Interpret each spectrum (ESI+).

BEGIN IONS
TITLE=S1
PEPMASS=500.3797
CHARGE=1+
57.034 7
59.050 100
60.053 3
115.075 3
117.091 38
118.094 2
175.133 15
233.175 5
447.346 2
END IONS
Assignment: [M+NH4]+ of C24H50O9, probably PPG (8), CC(O)COC(C)COC(C)COC(C)COC(C)COC(C)COC(C)COC(C)CO. Class: Organooxygen compounds. Retention time: 3.1 min.
Structure candidates for C24H50O9 [M+NH4]+, most likely first: 0.72 PPG (8), CC(O)COC(C)COC(C)COC(C)COC(C)COC(C)COC(C)COC(C)CO; 0.06 CC(O)COC(C)COC(C)COC(C)COCC(C)OCC(C)OCC(C)OCC(C)O; 0.22 other
Peak assignments: 233.175: C12H25O4+; 175.133: C9H19O3+; 117.091: C6H13O2+; 59.050: C3H7O+; 57.034: C3H5O+

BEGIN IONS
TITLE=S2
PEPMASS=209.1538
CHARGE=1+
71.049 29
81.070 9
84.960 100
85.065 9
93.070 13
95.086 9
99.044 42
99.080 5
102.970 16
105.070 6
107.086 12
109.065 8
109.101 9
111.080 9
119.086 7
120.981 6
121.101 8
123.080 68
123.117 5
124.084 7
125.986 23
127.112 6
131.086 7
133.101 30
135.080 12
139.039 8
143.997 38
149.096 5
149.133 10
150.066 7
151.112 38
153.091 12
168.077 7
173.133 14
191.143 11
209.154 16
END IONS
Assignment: C13H21O2+; most likely C13H20O2 as [M+H]+. No structure assigned. Retention time: 3.1 min.
Structure candidates for C13H20O2 [M+H]+, most likely first: 0.25 CC(=O)C=CC12OC1(C)CCCC2(C)C; 0.09 hydroxy-beta-ionone, CC(=O)C=CC1=C(C)CC(O)CC1(C)C; 0.66 other
Peak assignments: 209.154: C13H21O2+ precursor; 191.143: C13H19O+ (loss of H2O); 173.133: C13H17+ (loss of 2 H2O); 153.091: C9H13O2+ (loss of C4H8); 151.112: C10H15O+ (loss of C3H6O); 149.133: C11H17+ (loss of C2H4O2); 149.096: C10H13O+ (loss of C3H8O); 135.080: C9H11O+ (loss of C4H10O); 133.101: C10H13+ (loss of C3H8O2); 131.086: C10H11+ (loss of C3H10O2); 127.112: C8H15O+ (loss of C5H6O); 123.117: C9H15+ (loss of C4H6O2); 123.080: C8H11O+ (loss of C5H10O); 121.101: C9H13+ (loss of C4H8O2); 119.086: C9H11+ (loss of C4H10O2); 111.080: C7H11O+ (loss of C6H10O); 109.101: C8H13+; 109.065: C7H9O+; 107.086: C8H11+; 105.070: C8H9+; 99.080: C6H11O+; 99.044: C5H7O2+; 95.086: C7H11+; 93.070: C7H9+; 85.065: C5H9O+; 81.070: C6H9+; 71.049: C4H7O+

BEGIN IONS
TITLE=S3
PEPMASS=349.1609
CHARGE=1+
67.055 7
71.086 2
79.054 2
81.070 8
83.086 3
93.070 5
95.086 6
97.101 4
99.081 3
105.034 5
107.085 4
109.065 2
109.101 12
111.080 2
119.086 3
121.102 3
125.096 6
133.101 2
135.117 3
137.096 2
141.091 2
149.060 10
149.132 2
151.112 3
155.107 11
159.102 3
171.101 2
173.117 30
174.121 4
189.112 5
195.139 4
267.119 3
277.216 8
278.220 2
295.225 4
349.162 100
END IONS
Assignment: Best ion formula, uncertain: C17H26NaO6+. Retention time: 3.0 min.
Structure candidates for C17H26O6 [M+Na]+, most likely first: 0.49 2-[2-[2-(2-ethoxyethoxy)ethoxy]ethoxy]ethyl benzoate, CCOCCOCCOCCOCCOC(=O)c1ccccc1; 0.51 other
Peak assignments: 349.162: C17H26NaO6+ precursor; 267.119: C12H20NaO5+ (loss of C5H6O); 195.139: C12H19O2+; 189.112: C9H17O4+; 173.117: C9H17O3+; 171.101: C9H15O3+; 159.102: C8H15O3+; 155.107: C9H15O2+; 151.112: C10H15O+; 149.132: C11H17+; 149.060: C9H9O2+; 141.091: C8H13O2+; 137.096: C9H13O+; 135.117: C10H15+; 133.101: C10H13+; 125.096: C8H13O+; 121.102: C9H13+; 119.086: C9H11+; 111.080: C7H11O+; 109.101: C8H13+; 109.065: C7H9O+; 107.085: C8H11+; 105.034: C7H5O+; 99.081: C6H11O+; 97.101: C7H13+; 95.086: C7H11+; 93.070: C7H9+; 83.086: C6H11+; 81.070: C6H9+; 79.054: C6H7+; 71.086: C5H11+; 67.055: C5H7+

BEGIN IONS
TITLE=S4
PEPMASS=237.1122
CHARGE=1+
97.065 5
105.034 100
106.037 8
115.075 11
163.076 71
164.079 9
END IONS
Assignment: C13H17O4+; most likely C13H16O4 as [M+H]+. No structure assigned. Class: Benzene and substituted derivatives. This scan alone may not settle the call. Retention time: 3.1 min.
Peak assignments: 163.076: C10H11O2+ (loss of C3H6O2); 115.075: C6H11O2+; 105.034: C7H5O+; 97.065: C6H9O+

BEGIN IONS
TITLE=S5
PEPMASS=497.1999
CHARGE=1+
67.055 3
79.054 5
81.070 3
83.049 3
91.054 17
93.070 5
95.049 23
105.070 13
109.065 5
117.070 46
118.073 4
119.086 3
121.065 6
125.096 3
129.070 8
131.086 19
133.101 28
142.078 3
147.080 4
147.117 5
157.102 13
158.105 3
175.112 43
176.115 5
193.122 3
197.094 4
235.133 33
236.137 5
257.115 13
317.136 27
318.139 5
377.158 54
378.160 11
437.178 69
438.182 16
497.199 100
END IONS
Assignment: C22H34NaO11+; most likely C22H34O11 as [M+Na]+. No structure assigned. Retention time: 3.1 min.
Peak assignments: 497.199: C22H34NaO11+ precursor; 437.178: C20H30NaO9+ (loss of C2H4O2); 317.136: C16H22NaO5+; 235.133: C14H19O3+; 197.094: C12H14NaO+; 193.122: C12H17O2+; 175.112: C12H15O+; 157.102: C12H13+; 147.117: C11H15+; 147.080: C10H11O+; 133.101: C10H13+; 131.086: C10H11+; 129.070: C10H9+; 125.096: C8H13O+; 121.065: C8H9O+; 119.086: C9H11+; 117.070: C9H9+; 109.065: C7H9O+; 105.070: C8H9+; 95.049: C6H7O+; 93.070: C7H9+; 91.054: C7H7+; 83.049: C5H7O+; 81.070: C6H9+; 79.054: C6H7+; 67.055: C5H7+

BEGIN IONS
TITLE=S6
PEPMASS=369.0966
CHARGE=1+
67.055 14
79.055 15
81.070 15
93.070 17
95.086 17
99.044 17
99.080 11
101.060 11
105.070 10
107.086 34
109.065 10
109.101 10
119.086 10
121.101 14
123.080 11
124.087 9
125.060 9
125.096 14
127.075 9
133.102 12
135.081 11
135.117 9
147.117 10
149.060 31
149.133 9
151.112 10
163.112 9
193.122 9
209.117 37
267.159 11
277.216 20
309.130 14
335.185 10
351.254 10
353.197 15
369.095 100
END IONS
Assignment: Best ion formula, uncertain: C20H17O7+. This spectrum alone may not be enough to confirm it. Retention time: 3.1 min.

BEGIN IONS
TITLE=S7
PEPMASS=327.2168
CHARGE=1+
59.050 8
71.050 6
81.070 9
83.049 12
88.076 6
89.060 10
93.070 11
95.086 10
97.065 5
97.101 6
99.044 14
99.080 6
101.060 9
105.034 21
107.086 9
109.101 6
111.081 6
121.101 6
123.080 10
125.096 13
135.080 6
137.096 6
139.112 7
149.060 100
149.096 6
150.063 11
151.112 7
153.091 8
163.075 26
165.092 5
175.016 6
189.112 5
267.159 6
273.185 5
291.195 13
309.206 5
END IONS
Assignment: The ion is C18H31O5+. This scan alone may not settle the call. Retention time: 3.0 min.
Peak assignments: 309.206: C18H29O4+ (loss of H2O); 291.195: C18H27O3+ (loss of 2 H2O); 273.185: C18H25O2+ (loss of 3 H2O); 267.159: C15H23O4+ (loss of C3H8O); 189.112: C9H17O4+; 165.092: C10H13O2+; 163.075: C10H11O2+; 153.091: C9H13O2+; 151.112: C10H15O+; 149.096: C10H13O+; 149.060: C9H9O2+; 139.112: C9H15O+; 137.096: C9H13O+; 135.080: C9H11O+; 125.096: C8H13O+; 123.080: C8H11O+; 121.101: C9H13+; 111.081: C7H11O+; 109.101: C8H13+; 107.086: C8H11+; 105.034: C7H5O+; 101.060: C5H9O2+; 99.080: C6H11O+; 99.044: C5H7O2+; 97.101: C7H13+; 97.065: C6H9O+; 95.086: C7H11+; 93.070: C7H9+; 83.049: C5H7O+; 81.070: C6H9+; 71.050: C4H7O+; 59.050: C3H7O+

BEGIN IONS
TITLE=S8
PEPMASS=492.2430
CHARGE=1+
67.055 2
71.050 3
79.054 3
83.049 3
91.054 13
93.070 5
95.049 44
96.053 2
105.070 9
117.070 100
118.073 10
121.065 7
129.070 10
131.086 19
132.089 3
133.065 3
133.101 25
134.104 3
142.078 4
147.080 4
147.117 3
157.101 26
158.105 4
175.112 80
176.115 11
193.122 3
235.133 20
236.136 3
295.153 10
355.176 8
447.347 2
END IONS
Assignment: C22H38NO11+; most likely C22H34O11 as [M+NH4]+. No structure assigned. Retention time: 3.1 min.
Peak assignments: 355.176: C18H27O7+; 295.153: C16H23O5+; 235.133: C14H19O3+; 175.112: C12H15O+; 157.101: C12H13+; 147.080: C10H11O+; 133.101: C10H13+; 131.086: C10H11+; 129.070: C10H9+; 121.065: C8H9O+; 117.070: C9H9+; 105.070: C8H9+; 95.049: C6H7O+; 93.070: C7H9+; 91.054: C7H7+

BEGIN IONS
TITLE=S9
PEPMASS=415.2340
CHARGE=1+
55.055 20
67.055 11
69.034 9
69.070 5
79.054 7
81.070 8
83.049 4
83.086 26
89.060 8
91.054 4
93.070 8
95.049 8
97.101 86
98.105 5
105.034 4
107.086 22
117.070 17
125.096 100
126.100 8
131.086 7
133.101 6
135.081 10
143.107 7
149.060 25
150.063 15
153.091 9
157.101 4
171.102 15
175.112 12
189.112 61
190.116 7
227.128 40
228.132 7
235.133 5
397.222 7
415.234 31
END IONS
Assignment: Best ion formula, uncertain: C21H35O8+. Retention time: 3.1 min.
Peak assignments: 415.234: C21H35O8+ precursor; 397.222: C21H33O7+ (loss of H2O); 235.133: C14H19O3+; 227.128: C12H19O4+; 189.112: C9H17O4+; 175.112: C12H15O+; 171.102: C9H15O3+; 153.091: C9H13O2+; 149.060: C9H9O2+; 143.107: C8H15O2+; 135.081: C9H11O+; 133.101: C10H13+; 131.086: C10H11+; 125.096: C8H13O+; 117.070: C9H9+; 107.086: C8H11+; 105.034: C7H5O+; 97.101: C7H13+; 95.049: C6H7O+; 93.070: C7H9+; 91.054: C7H7+; 89.060: C4H9O2+; 83.086: C6H11+; 81.070: C6H9+; 79.054: C6H7+; 69.070: C5H9+; 69.034: C4H5O+; 67.055: C5H7+; 55.055: C4H7+

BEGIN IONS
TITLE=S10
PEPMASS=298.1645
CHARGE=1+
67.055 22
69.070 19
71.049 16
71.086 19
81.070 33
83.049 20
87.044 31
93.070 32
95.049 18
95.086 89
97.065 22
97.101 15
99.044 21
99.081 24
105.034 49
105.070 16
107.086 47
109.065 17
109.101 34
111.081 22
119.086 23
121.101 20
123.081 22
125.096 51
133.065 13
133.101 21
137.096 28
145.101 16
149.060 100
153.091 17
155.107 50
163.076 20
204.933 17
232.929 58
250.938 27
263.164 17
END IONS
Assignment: C15H24NO5+; most likely C15H20O5 as [M+NH4]+. No structure assigned. Retention time: 3.1 min.
Peak assignments: 163.076: C10H11O2+; 155.107: C9H15O2+; 153.091: C9H13O2+; 149.060: C9H9O2+; 145.101: C11H13+; 137.096: C9H13O+; 133.101: C10H13+; 133.065: C9H9O+; 125.096: C8H13O+; 123.081: C8H11O+; 121.101: C9H13+; 119.086: C9H11+; 111.081: C7H11O+; 109.101: C8H13+; 109.065: C7H9O+; 107.086: C8H11+; 105.070: C8H9+; 105.034: C7H5O+; 99.081: C6H11O+; 99.044: C5H7O2+; 97.101: C7H13+; 97.065: C6H9O+; 95.086: C7H11+; 95.049: C6H7O+; 93.070: C7H9+; 87.044: C4H7O2+; 83.049: C5H7O+; 81.070: C6H9+; 71.086: C5H11+; 71.049: C4H7O+; 69.070: C5H9+; 67.055: C5H7+

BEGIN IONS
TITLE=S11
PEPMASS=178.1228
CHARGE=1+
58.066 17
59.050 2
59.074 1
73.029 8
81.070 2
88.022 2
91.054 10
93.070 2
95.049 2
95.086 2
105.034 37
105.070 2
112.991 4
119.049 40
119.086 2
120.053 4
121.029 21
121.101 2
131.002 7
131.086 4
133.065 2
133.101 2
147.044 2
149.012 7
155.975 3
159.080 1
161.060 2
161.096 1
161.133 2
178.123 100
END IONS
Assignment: The ion is C11H16NO+. This scan alone may not settle the call. Retention time: 3.1 min.
Structure candidates for C11H16NO [M]+, most likely first: 0.35 trimethyl(phenacyl)azanium, C[N+](C)(C)CC(=O)c1ccccc1; 0.05 (2-formylphenyl)methyl-trimethylazanium, C[N+](C)(C)Cc1ccccc1C=O; 0.04 (3-formylphenyl)methyl-trimethylazanium, C[N+](C)(C)Cc1cccc(C=O)c1; 0.56 other
Peak assignments: 178.123: C11H16NO+ precursor; 133.101: C10H13+ (loss of CH3NO); 133.065: C9H9O+ (loss of C2H7N); 131.086: C10H11+ (loss of CH5NO); 121.101: C9H13+ (loss of C2H3NO); 119.086: C9H11+ (loss of C2H5NO); 119.049: C8H7O+ (loss of C3H9N); 105.070: C8H9+ (loss of C3H7NO); 105.034: C7H5O+ (loss of C4H11N); 95.086: C7H11+ (loss of C4H5NO); 95.049: C6H7O+ (loss of C5H9N); 93.070: C7H9+ (loss of C4H7NO); 91.054: C7H7+ (loss of C4H9NO); 81.070: C6H9+ (loss of C5H7NO); 59.050: C3H7O+; 58.066: C3H8N+

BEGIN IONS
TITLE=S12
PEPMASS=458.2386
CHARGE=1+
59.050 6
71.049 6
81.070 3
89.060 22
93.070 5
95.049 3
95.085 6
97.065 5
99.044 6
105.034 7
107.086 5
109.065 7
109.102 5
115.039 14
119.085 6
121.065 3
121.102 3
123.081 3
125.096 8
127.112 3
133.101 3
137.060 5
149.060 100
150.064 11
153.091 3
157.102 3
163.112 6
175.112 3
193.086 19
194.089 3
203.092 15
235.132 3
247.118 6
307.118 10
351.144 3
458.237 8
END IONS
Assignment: C22H36NO9+; most likely C22H32O9 as [M+NH4]+. No structure assigned. Retention time: 3.1 min.
Peak assignments: 458.237: C22H36NO9+ precursor; 247.118: C11H19O6+; 203.092: C9H15O5+; 193.086: C11H13O3+; 163.112: C11H15O+; 149.060: C9H9O2+; 137.060: C8H9O2+; 125.096: C8H13O+; 119.085: C9H11+; 115.039: C5H7O3+; 109.102: C8H13+; 109.065: C7H9O+; 107.086: C8H11+; 105.034: C7H5O+; 99.044: C5H7O2+; 97.065: C6H9O+; 95.085: C7H11+; 93.070: C7H9+; 89.060: C4H9O2+; 71.049: C4H7O+; 59.050: C3H7O+

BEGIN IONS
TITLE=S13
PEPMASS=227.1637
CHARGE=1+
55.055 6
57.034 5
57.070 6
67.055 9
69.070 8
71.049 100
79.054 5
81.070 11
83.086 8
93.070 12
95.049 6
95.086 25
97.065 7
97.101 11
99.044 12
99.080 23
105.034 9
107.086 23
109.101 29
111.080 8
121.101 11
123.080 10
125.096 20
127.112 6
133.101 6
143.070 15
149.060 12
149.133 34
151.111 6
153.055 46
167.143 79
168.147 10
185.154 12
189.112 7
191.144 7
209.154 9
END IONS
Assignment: C13H23O3+; most likely C13H22O3 as [M+H]+. No structure assigned. Retention time: 3.0 min.
Peak assignments: 209.154: C13H21O2+ (loss of H2O); 191.144: C13H19O+ (loss of 2 H2O); 185.154: C11H21O2+ (loss of C2H2O); 167.143: C11H19O+ (loss of C2H4O2); 151.111: C10H15O+ (loss of C3H8O2); 149.133: C11H17+ (loss of C2H6O3); 143.070: C7H11O3+ (loss of C6H12); 133.101: C10H13+ (loss of C3H10O3); 127.112: C8H15O+; 125.096: C8H13O+; 123.080: C8H11O+; 121.101: C9H13+; 111.080: C7H11O+; 109.101: C8H13+; 107.086: C8H11+; 105.034: C7H5O+; 99.080: C6H11O+; 99.044: C5H7O2+; 97.101: C7H13+; 97.065: C6H9O+; 95.086: C7H11+; 95.049: C6H7O+; 93.070: C7H9+; 83.086: C6H11+; 81.070: C6H9+; 79.054: C6H7+; 71.049: C4H7O+; 69.070: C5H9+; 67.055: C5H7+; 57.070: C4H9+; 57.034: C3H5O+; 55.055: C4H7+

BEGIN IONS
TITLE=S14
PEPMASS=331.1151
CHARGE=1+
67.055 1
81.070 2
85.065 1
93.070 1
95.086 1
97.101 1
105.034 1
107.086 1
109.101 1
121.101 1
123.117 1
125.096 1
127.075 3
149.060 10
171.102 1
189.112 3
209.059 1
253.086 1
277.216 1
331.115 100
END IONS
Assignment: Best ion formula, uncertain: C18H19O6+. This scan alone may not settle the call. Retention time: 3.1 min.
Peak assignments: 331.115: C18H19O6+ precursor; 253.086: C16H13O3+ (loss of C2H6O3); 209.059: C14H9O2+; 149.060: C9H9O2+; 127.075: C7H11O2+; 125.096: C8H13O+; 121.101: C9H13+; 109.101: C8H13+; 107.086: C8H11+; 105.034: C7H5O+; 97.101: C7H13+; 95.086: C7H11+; 93.070: C7H9+; 85.065: C5H9O+; 81.070: C6H9+; 67.055: C5H7+

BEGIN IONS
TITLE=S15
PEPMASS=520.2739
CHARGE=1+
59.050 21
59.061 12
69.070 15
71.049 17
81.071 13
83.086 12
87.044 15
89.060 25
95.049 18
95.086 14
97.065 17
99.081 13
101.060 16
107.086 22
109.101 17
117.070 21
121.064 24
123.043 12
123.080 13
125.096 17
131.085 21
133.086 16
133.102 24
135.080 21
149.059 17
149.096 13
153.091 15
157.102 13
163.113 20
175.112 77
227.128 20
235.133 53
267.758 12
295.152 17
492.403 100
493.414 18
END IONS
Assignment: By mass alone: 157.102 C12H13+, 133.102 C10H13+, 131.085 C10H11+, 117.070 C9H9+, 109.101 C8H13+, 107.086 C8H11+, 95.086 C7H11+, 89.060 C4H9O2+, 87.044 C4H7O2+, 83.086 C6H11+, 81.071 C6H9+, 69.070 C5H9+, 59.061 C2H7N2+, 59.050 C3H7O+. Retention time: 3.1 min.

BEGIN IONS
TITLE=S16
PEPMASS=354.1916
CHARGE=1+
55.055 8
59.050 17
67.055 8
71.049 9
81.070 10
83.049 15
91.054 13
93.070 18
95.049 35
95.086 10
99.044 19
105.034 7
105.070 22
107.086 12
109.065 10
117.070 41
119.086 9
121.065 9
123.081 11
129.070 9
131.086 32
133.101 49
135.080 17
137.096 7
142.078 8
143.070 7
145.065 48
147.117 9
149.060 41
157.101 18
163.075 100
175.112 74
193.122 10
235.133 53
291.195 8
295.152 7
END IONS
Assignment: The ion is C18H28NO6+. This scan alone may not settle the call. Retention time: 3.1 min.
Peak assignments: 295.152: C16H23O5+ (loss of C2H5NO); 235.133: C14H19O3+; 193.122: C12H17O2+; 175.112: C12H15O+; 163.075: C10H11O2+; 157.101: C12H13+; 149.060: C9H9O2+; 147.117: C11H15+; 145.065: C10H9O+; 143.070: C7H11O3+; 137.096: C9H13O+; 135.080: C9H11O+; 133.101: C10H13+; 131.086: C10H11+; 129.070: C10H9+; 123.081: C8H11O+; 121.065: C8H9O+; 119.086: C9H11+; 117.070: C9H9+; 109.065: C7H9O+; 107.086: C8H11+; 105.070: C8H9+; 105.034: C7H5O+; 99.044: C5H7O2+; 95.086: C7H11+; 95.049: C6H7O+; 93.070: C7H9+; 91.054: C7H7+; 83.049: C5H7O+; 81.070: C6H9+; 71.049: C4H7O+; 67.055: C5H7+; 59.050: C3H7O+; 55.055: C4H7+

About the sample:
Organism or sample type: Homo sapiens
Instrument: Q Exactive
Sample metadata: method: C18 reverse phase, positive ESI, Q Exactive; extract: ethanol-water (9:1); time: day 6; material: oral cavity swab
